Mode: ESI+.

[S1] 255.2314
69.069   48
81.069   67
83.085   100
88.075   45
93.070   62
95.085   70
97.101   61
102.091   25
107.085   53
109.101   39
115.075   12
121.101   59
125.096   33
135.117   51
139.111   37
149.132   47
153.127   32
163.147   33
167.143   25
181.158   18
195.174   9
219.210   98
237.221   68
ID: Losses from the precursor: H2O to 237.221, 2 H2O to 219.210. Fragments: 219.210 C16H27+, 83.085 C6H11+. Ion C16H31O2+, likely [M+H]+ of C16H30O2; structure open. Estimated probability 0.82. tR 934 s.
Ranked candidates for C16H30O2 [M+H]+: 5-hexadecanolide, CCCCCCCCCCCC1CCCC(=O)O1, p=0.08; 5-Dodecyldihydro-2(3H)-furanone, CCCCCCCCCCCCC1CCC(=O)O1, p=0.04; 6-isopentyl-9-methyl-5-decenoic acid, CC(C)CCC(=CCCCC(=O)O)CCC(C)C, p=0.03; other, p=0.85

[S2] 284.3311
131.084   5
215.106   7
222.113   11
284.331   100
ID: Best ion formula, uncertain: C19H42N+. tR 942 s.

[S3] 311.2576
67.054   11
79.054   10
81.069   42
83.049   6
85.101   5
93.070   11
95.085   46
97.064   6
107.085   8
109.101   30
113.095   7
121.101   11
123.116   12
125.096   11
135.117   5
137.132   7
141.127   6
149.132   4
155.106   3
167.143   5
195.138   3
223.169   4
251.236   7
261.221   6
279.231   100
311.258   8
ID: Losses from the precursor: CH4O to 279.231. Probably FA 18:2;O methyl ester, C19H34O3, as [M+H]+. Estimated probability 0.74. tR 948 s.

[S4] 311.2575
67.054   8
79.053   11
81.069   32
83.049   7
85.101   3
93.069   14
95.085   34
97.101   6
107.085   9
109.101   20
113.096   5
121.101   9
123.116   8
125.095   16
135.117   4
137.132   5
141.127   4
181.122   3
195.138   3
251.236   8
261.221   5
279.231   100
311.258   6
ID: Losses from the precursor: CH4O to 279.231. Probably FA 18:2;O methyl ester, C19H34O3, as [M+H]+. Estimated probability 0.74. tR 950 s.

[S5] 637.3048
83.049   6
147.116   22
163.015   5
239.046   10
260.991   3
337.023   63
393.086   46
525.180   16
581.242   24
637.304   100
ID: Losses from the precursor: C4H8 to 581.242. Peaks explained: 393.086 C15H23O8P2+, 337.023 C11H15O8P2+. Tentatively CC(C)(C)c1ccc(OP2(=O)OCC3(CO2)COP(=O)(Oc2ccc(C(C)(C)C)cc2C(C)(C)C)OC3)c(C(C)(C)C)c1 (C33H50O8P2, [M+H]+). Estimated probability 0.63. tR 1002 s.
Ranked candidates for C33H50O8P2 [M+H]+: CC(C)(C)c1ccc(OP2(=O)OCC3(CO2)COP(=O)(Oc2ccc(C(C)(C)C)cc2C(C)(C)C)OC3)c(C(C)(C)C)c1, p=0.63; other, p=0.37

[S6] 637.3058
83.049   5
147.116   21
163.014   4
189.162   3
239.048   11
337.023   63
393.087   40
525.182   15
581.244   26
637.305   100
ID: Losses from the precursor: C4H8 to 581.244. Main product ions: 147.116 C11H15+, 83.049 C5H7O+. Tentatively CC(C)(C)c1ccc(OP2(=O)OCC3(CO2)COP(=O)(Oc2ccc(C(C)(C)C)cc2C(C)(C)C)OC3)c(C(C)(C)C)c1 (C33H50O8P2, [M+H]+). Estimated probability 0.63. tR 1003 s.
Ranked candidates for C33H50O8P2 [M+H]+: CC(C)(C)c1ccc(OP2(=O)OCC3(CO2)COP(=O)(Oc2ccc(C(C)(C)C)cc2C(C)(C)C)OC3)c(C(C)(C)C)c1, p=0.63; other, p=0.37

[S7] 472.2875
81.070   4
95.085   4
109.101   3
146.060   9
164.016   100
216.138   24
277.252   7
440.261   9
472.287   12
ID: Ranked ion formulas (unconfirmed): C28H42NO3S+ (score 0.36, explains 96%); C22H43NNaO8+ (score 0.33, explains 96%). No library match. tR 1010 s.

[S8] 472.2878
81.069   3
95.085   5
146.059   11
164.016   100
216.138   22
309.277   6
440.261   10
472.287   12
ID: Losses from the precursor: CH4O to 440.261. Ranked ion formulas (unconfirmed): C28H42NO3S+ (score 0.42, explains 100%); C22H43NNaO8+ (score 0.33, explains 95%). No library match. tR 1011 s.

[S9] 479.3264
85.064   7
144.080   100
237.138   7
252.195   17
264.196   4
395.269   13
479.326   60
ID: Ion C30H43N2O3+, likely [M+H]+ of C30H42N2O3; structure open. Estimated probability 0.82. tR 1020 s.

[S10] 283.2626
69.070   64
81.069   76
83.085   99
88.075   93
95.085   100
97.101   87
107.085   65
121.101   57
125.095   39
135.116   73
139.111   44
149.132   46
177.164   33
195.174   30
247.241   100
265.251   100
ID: Losses from the precursor: H2O to 265.251, 2 H2O to 247.241. Ion C18H35O2+, likely [M+H]+ of C18H34O2; structure open. Likely class: Fatty Acyls. Estimated probability 0.86. tR 1035 s.

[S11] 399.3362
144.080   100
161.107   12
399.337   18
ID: [M+H]+ of C26H42N2O; a weak lead is N-Palmitoyltryptamine, CCCCCCCCCCCCCCCC(=O)NCCc1c[nH]c2ccccc12 or something close to it. Likely class: Indoles and derivatives. Estimated probability 0.52. tR 1048 s.
Ranked candidates for C26H42N2O [M+H]+: N-Palmitoyltryptamine, CCCCCCCCCCCCCCCC(=O)NCCc1c[nH]c2ccccc12, p=0.52; other, p=0.48

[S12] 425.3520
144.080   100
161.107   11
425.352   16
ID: A weak lead: FA 18:1 amide of tryptamine, C28H44N2O, [M+H]+. Estimated probability 0.53. tR 1075 s.

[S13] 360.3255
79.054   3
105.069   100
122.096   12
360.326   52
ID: [M+H]+ of C24H41NO; a weak lead is C16 0 N-Acyl 2-phenylethylamine, CCCCCCCCCCCCCCCC(=O)NCCc1ccccc1 or something close to it. Estimated probability 0.59. tR 1084 s.
Ranked candidates for C24H41NO [M+H]+: C16 0 N-Acyl 2-phenylethylamine, CCCCCCCCCCCCCCCC(=O)NCCc1ccccc1, p=0.22; other, p=0.78

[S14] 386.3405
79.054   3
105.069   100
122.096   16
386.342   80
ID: Fragments: 122.096 C8H12N+, 105.069 C8H9+. A weak lead: FA 18:1 amide of phenethylamine, C26H43NO, [M+H]+. Estimated probability 0.53. tR 1092 s.

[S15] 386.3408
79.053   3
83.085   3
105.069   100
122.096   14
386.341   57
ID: A weak lead: FA 18:1 amide of phenethylamine, C26H43NO, [M+H]+. Estimated probability 0.53. tR 1092 s.

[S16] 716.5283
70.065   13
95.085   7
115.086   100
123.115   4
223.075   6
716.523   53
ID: Small ions: 115.086 C5H11N2O+, 95.085 C7H11+, 70.065 C4H8N+. No formula scored well. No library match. tR 1096 s.

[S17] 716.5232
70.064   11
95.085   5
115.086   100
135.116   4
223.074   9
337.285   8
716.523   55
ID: The ion is C39H75NO8P+. This scan alone may not settle the call. Some main peaks are unassigned, so the spectrum may be mixed. tR 1097 s.

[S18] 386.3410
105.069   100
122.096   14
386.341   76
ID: Fragments: 122.096 C8H12N+, 105.069 C8H9+. A weak lead: FA 18:1 amide of phenethylamine, C26H43NO, [M+H]+. Estimated probability 0.53. tR 1106 s.

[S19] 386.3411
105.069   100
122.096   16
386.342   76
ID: A weak lead: FA 18:1 amide of phenethylamine, C26H43NO, [M+H]+. Estimated probability 0.53. tR 1108 s.

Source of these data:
Species: Vibrio
MS platform: impact II
Strain: Of-T6-21
Extract: Lyophilized
Medium: agar
Title: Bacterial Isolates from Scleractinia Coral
